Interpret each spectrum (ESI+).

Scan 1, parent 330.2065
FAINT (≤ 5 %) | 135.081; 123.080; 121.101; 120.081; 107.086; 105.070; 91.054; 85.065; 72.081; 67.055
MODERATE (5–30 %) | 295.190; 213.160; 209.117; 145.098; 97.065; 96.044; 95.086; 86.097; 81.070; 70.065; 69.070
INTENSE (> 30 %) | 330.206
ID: Best ion formula, uncertain: C20H28NO3+. Retention 2.9 min.
Ranked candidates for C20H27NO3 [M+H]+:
  0.14 Trilostane, CC12CCC3C(CCC45OC4C(O)=C(C#N)CC35C)C1CCC2O
  0.03 [C-]#[N+]C1=C(O)C2OC23CCC2C4CCC(O)C4(C)CCC2C3(C)C1
  0.83 not listed
Assigned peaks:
  330.206: precursor
  209.117: C12H17O3+
  135.081: C9H11O+
  123.080: C8H11O+
  121.101: C9H13+
  120.081: C8H10N+
  107.086: C8H11+
  105.070: C8H9+
  97.065: C6H9O+
  96.044: C5H6NO+
  95.086: C7H11+
  91.054: C7H7+
  86.097: C5H12N+
  85.065: C5H9O+
  81.070: C6H9+
  72.081: C4H10N+
  70.065: C4H8N+
  69.070: C5H9+
  67.055: C5H7+

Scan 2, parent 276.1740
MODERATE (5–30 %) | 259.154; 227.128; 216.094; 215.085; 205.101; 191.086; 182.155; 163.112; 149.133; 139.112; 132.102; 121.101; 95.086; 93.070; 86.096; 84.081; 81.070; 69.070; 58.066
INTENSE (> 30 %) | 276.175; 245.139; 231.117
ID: Composition C20H22N+; not identified further. Class: Dibenzocycloheptenes. Retention 3.0 min.
Assigned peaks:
  276.175: precursor
  231.117: C18H15+
  216.094: C17H12+•
  205.101: C16H13+
  191.086: C15H11+
  149.133: C11H17+
  121.101: C9H13+
  95.086: C7H11+
  93.070: C7H9+
  86.096: C5H12N+
  84.081: C5H10N+
  81.070: C6H9+
  69.070: C5H9+
  58.066: C3H8N+

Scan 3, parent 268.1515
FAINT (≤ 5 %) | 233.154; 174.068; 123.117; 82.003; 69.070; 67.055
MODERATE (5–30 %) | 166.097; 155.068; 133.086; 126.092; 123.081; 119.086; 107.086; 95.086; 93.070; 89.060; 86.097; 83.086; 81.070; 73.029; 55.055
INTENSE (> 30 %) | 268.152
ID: Best ion formula, uncertain: C12H23NNaO4+. Another ion of the same compound would help confirm this. Retention 2.9 min.
Assigned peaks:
  268.152: precursor
  155.068: C6H12NaO3+
  133.086: C6H13O3+
  126.092: C7H12NO+
  123.117: C9H15+
  123.081: C8H11O+
  119.086: C9H11+
  107.086: C8H11+
  95.086: C7H11+
  93.070: C7H9+
  89.060: C4H9O2+
  86.097: C5H12N+
  83.086: C6H11+
  81.070: C6H9+
  73.029: C3H5O2+
  69.070: C5H9+
  67.055: C5H7+
  55.055: C4H7+

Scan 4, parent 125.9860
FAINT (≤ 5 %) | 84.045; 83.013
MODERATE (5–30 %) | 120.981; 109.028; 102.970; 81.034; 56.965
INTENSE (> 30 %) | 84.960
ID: Reads as calcium adduct ion (CaC3H4NO2+). Retention 3.0 min.

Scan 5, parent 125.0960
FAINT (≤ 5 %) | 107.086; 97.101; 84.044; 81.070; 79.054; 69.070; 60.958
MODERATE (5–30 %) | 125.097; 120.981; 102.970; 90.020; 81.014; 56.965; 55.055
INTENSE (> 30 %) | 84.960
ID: Best ion formula, uncertain: C8H13O+. May be an in-source fragment. Much of the strong signal is not assigned to this ion. Retention 2.9 min.

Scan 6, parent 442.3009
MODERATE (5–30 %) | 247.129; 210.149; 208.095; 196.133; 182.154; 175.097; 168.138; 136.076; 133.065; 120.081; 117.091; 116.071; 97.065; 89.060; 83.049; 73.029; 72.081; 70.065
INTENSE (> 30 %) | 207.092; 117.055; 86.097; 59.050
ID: Best ion formula, uncertain: C20H44NO9+. Retention 2.9 min.
Assigned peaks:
  210.149: C12H20NO2+
  196.133: C11H18NO2+
  182.154: C11H20NO+
  175.097: C8H15O4+
  168.138: C10H18NO+
  133.065: C9H9O+
  117.091: C6H13O2+
  117.055: C5H9O3+
  97.065: C6H9O+
  89.060: C4H9O2+
  83.049: C5H7O+
  73.029: C3H5O2+
  59.050: C3H7O+

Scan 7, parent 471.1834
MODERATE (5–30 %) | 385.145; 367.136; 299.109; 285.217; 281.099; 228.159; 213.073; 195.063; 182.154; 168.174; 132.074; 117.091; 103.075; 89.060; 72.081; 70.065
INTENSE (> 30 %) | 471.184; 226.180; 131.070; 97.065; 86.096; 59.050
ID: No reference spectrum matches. Formula: undetermined. By mass alone: 168.174 C11H22N+, 131.070 C6H11O3+, 103.075 C5H11O2+, 97.065 C6H9O+, 89.060 C4H9O2+, 86.096 C5H12N+, 72.081 C4H10N+, 70.065 C4H8N+, 59.050 C3H7O+. Retention 3.0 min.

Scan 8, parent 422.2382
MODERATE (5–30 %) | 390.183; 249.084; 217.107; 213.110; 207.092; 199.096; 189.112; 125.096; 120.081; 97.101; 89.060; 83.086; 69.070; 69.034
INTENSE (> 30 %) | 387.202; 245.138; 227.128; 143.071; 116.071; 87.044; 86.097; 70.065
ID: Composition C19H36NO9+; not identified further. Class: Glycerolipids. A better scan would help confirm this. Retention 2.9 min.
Assigned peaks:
  387.202: C19H31O8+
  245.138: C12H21O5+
  227.128: C12H19O4+
  217.107: C10H17O5+
  199.096: C10H15O4+
  189.112: C9H17O4+
  143.071: C7H11O3+
  125.096: C8H13O+
  97.101: C7H13+
  89.060: C4H9O2+
  87.044: C4H7O2+
  83.086: C6H11+
  69.070: C5H9+
  69.034: C4H5O+

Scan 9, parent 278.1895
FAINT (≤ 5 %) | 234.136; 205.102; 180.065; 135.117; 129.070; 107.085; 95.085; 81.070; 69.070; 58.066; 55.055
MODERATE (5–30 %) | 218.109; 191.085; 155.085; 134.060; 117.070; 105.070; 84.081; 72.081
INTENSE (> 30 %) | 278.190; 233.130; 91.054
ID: Composition C20H24N+; not identified further. Class: Dibenzocycloheptenes. Retention 3.0 min.
Assigned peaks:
  278.190: precursor
  205.102: C16H13+
  191.085: C15H11+
  155.085: C12H11+
  117.070: C9H9+
  107.085: C8H11+
  105.070: C8H9+
  95.085: C7H11+
  91.054: C7H7+
  84.081: C5H10N+
  81.070: C6H9+
  72.081: C4H10N+

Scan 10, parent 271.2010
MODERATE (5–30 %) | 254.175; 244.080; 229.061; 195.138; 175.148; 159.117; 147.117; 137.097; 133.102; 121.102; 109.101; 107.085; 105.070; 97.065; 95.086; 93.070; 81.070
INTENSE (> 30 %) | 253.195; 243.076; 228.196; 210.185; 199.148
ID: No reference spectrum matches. Formula: undetermined. Losses from the precursor: NH3 to 254.175, HNCO to 228.196. By mass alone: 137.097 C9H13O+, 121.102 C9H13+, 109.101 C8H13+, 107.085 C8H11+, 97.065 C6H9O+, 95.086 C7H11+, 93.070 C7H9+, 81.070 C6H9+. Retention 2.9 min.

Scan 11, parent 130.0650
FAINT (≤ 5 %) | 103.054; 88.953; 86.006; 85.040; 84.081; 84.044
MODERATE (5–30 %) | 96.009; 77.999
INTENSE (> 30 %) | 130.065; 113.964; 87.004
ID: Best ion formula, uncertain: C9H8N+. May be an in-source fragment. Much of the strong signal is not assigned to this ion. Retention 3.0 min.

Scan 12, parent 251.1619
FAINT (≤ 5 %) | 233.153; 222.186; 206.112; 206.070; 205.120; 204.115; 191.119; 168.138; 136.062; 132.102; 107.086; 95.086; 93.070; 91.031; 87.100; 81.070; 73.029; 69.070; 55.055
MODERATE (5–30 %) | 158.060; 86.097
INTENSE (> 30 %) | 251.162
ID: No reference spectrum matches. Formula: undetermined. Losses from the precursor: H2O to 233.153. By mass alone: 132.102 C6H14NO2+, 95.086 C7H11+, 86.097 C5H12N+, 81.070 C6H9+, 73.029 C3H5O2+, 69.070 C5H9+, 55.055 C4H7+. Retention 2.9 min.

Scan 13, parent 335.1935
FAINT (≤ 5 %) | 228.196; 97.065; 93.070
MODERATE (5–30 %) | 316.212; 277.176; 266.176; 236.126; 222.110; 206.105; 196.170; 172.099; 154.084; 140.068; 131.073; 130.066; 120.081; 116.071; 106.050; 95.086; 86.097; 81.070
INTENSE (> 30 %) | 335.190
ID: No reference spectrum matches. Formula: undetermined. By mass alone: 130.066 C9H8N+, 120.081 C8H10N+, 116.071 C5H10NO2+, 106.050 C3H8NO3+, 97.065 C6H9O+, 95.086 C7H11+, 93.070 C7H9+, 86.097 C5H12N+, 81.070 C6H9+. Retention 2.9 min.

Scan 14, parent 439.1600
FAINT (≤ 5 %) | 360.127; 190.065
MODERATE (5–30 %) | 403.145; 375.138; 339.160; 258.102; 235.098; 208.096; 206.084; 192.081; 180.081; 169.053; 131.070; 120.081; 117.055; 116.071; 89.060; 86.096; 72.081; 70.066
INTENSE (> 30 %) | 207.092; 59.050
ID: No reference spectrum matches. Ranked ion formulas (unconfirmed): C22H23N4O6+ (91% of fragment height). By mass alone: 131.070 C6H11O3+, 120.081 C8H10N+, 117.055 C5H9O3+, 116.071 C5H10NO2+, 89.060 C4H9O2+, 86.096 C5H12N+, 72.081 C4H10N+, 70.066 C4H8N+, 59.050 C3H7O+. Retention 2.9 min.

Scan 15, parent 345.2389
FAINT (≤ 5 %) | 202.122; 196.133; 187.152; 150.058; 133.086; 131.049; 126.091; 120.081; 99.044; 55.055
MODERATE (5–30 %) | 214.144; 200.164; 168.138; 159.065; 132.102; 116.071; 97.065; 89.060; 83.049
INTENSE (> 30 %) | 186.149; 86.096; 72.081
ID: Likely formula C17H32N2O5 ([M+H]+, ion C17H33N2O5+). Class: Carboxylic acids and derivatives. Retention 2.9 min.
Assigned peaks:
  214.144: C11H20NO3+
  200.164: C11H22NO2+
  196.133: C11H18NO2+
  186.149: C10H20NO2+
  168.138: C10H18NO+
  159.065: C7H11O4+
  132.102: C6H14NO2+
  131.049: C9H7O+
  126.091: C7H12NO+
  116.071: C5H10NO2+
  97.065: C6H9O+
  86.096: C5H12N+
  83.049: C5H7O+
  72.081: C4H10N+

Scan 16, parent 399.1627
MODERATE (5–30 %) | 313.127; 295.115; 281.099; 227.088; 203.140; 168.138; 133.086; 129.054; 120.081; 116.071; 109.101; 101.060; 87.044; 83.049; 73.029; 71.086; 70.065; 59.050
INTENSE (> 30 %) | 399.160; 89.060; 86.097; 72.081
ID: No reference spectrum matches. Formula: undetermined. By mass alone: 168.138 C10H18NO+, 133.086 C6H13O3+, 120.081 C8H10N+, 116.071 C5H10NO2+, 109.101 C8H13+, 101.060 C5H9O2+, 89.060 C4H9O2+, 87.044 C4H7O2+, 86.097 C5H12N+, 83.049 C5H7O+, 73.029 C3H5O2+, 72.081 C4H10N+, 71.086 C5H11+, 70.065 C4H8N+, 59.050 C3H7O+. Retention 2.9 min.

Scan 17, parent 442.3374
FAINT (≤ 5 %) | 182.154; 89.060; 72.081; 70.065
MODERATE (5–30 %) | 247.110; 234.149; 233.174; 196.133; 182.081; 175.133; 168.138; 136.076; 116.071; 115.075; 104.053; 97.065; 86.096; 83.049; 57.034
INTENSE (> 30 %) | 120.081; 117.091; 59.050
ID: Best ion formula, uncertain: C21H48NO8+. Class: Organooxygen compounds. Retention 3.0 min.
Assigned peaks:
  234.149: C14H20NO2+
  233.174: C12H25O4+
  196.133: C11H18NO2+
  182.081: C9H12NO3+
  175.133: C9H19O3+
  168.138: C10H18NO+
  117.091: C6H13O2+
  115.075: C6H11O2+
  97.065: C6H9O+
  89.060: C4H9O2+
  83.049: C5H7O+
  59.050: C3H7O+
  57.034: C3H5O+

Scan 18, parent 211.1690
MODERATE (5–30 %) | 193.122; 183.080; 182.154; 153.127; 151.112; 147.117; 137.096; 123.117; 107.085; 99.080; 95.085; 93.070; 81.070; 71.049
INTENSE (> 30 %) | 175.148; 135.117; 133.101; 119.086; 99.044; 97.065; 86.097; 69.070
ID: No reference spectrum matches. Formula: undetermined. Losses from the precursor: 2 H2O to 175.148. By mass alone: 153.127 C10H17O+, 137.096 C9H13O+, 135.117 C10H15+, 123.117 C9H15+, 107.085 C8H11+, 99.044 C5H7O2+, 97.065 C6H9O+, 95.085 C7H11+, 93.070 C7H9+, 81.070 C6H9+, 71.049 C4H7O+, 69.070 C5H9+. Retention 3.0 min.

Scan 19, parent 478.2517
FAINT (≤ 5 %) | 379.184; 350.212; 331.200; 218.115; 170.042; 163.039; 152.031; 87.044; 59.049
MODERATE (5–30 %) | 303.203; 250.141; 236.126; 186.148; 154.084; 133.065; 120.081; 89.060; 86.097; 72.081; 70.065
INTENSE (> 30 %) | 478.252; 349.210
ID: Likely formula C22H37N3O7 ([M+Na]+, ion C22H37N3NaO7+). Another ion of the same compound would help confirm this. Retention 3.0 min.
Assigned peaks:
  478.252: precursor
  379.184: C17H28N2NaO6+
  349.210: C17H30N2NaO4+
  303.203: C16H28N2NaO2+
  236.126: C11H19NNaO3+
  218.115: C11H17NNaO2+
  186.148: C10H20NO2+
  170.042: C5H9NNaO4+
  163.039: C9H7O3+
  154.084: C6H13NNaO2+
  152.031: C5H7NNaO3+
  133.065: C9H9O+
  120.081: C8H10N+
  89.060: C4H9O2+
  87.044: C4H7O2+
  86.097: C5H12N+
  72.081: C4H10N+
  70.065: C4H8N+
  59.049: C3H7O+

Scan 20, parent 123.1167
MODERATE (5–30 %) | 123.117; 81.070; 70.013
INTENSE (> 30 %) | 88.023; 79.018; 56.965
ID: Best ion formula, uncertain: C9H15+. May be an in-source fragment. Much of the strong signal is not assigned to this ion. Retention 3.0 min.

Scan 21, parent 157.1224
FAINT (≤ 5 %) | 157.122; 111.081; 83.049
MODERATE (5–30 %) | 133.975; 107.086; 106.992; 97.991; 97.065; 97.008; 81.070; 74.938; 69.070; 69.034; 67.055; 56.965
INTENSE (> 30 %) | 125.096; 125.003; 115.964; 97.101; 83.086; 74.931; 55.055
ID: Likely formula C9H16O2 ([M+H]+, ion C9H17O2+). Retention 3.0 min.
Assigned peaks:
  157.122: precursor
  125.096: C8H13O+
  111.081: C7H11O+
  107.086: C8H11+
  97.101: C7H13+
  97.065: C6H9O+
  83.086: C6H11+
  83.049: C5H7O+
  81.070: C6H9+
  69.070: C5H9+
  69.034: C4H5O+
  67.055: C5H7+
  55.055: C4H7+

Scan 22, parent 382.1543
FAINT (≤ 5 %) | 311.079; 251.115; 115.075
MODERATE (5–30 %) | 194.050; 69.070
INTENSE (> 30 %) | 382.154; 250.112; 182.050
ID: [M+H]+ of C16H23N5O4S, probably CSc1nc(NCC=C(C)C)c2ncn(C3OC(CO)C(O)C3O)c2n1. Class: Purine nucleosides. Retention 3.0 min.
Ranked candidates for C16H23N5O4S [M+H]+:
  0.77 CSc1nc(NCC=C(C)C)c2ncn(C3OC(CO)C(O)C3O)c2n1
  0.23 not listed
Assigned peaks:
  382.154: precursor
  250.112: C11H16N5S+ from *n1cnc2c(NCC=C(C)C)nc(SC)nc21
  194.050: C7H8N5S+
  182.050: C6H8N5S+
  69.070: C5H9+ from *CC=C(C)C

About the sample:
Source given for the study: environmental samples
Mass spectrometer: Q Exactive
Preparation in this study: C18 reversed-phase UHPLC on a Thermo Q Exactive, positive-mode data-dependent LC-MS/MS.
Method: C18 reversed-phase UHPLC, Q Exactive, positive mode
Title: EMP 500 Metabolomics
